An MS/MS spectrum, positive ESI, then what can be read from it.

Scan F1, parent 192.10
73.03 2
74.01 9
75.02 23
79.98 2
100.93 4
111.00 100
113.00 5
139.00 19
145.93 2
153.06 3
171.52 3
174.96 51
Reads as inorganic or metal-containing ion. A better scan would help confirm this. Confidence 0.78. RT = 631 s

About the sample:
MS platform: ABI Sciex 5600 TripleTOF
Preparation in this study: Serum extracted with 4 volumes cold methanol with deuterated internal standards, dried, redissolved in 10% acetonitrile; reversed-phase UPLC BEH C18, ABI Sciex 5600 TripleTOF.
Run type: standard
Sample: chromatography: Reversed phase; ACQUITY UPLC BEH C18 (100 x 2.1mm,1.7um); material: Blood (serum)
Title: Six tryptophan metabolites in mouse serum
